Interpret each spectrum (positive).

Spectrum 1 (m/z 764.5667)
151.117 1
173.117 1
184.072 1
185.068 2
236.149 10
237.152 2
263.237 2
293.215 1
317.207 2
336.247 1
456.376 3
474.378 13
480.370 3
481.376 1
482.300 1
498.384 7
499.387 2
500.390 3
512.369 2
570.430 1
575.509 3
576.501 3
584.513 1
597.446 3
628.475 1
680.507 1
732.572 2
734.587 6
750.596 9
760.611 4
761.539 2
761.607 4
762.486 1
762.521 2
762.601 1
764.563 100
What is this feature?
The ion is C42H79NNaO9+. This ion alone may not settle the call. RT = 9.0 min

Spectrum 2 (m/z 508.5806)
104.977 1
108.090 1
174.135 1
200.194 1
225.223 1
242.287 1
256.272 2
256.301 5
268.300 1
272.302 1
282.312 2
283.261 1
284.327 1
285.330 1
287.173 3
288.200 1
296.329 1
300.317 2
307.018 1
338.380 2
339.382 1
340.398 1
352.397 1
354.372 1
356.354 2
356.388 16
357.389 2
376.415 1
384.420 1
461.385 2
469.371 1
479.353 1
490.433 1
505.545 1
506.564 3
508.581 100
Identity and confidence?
Ion formula probably C35H74N+. RT = 9.4 min

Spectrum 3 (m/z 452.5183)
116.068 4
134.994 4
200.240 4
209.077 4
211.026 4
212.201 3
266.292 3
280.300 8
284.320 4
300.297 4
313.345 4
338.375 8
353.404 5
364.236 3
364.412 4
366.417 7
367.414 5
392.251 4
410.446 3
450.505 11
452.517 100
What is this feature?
Ion formula probably C31H66N+. RT = 11.2 min

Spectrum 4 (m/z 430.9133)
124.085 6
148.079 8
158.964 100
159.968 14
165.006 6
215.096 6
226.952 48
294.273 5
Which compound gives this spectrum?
Reads as inorganic or metal-containing ion. RT = 12.2 min

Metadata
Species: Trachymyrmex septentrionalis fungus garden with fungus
Instrument: maXis
Run details: extract: dichloromethane-methanol 2:1; strain: JKS1884; method: C18 reverse phase, ESI positive, maXis Q-TOF; material: fungus garden
Dataset: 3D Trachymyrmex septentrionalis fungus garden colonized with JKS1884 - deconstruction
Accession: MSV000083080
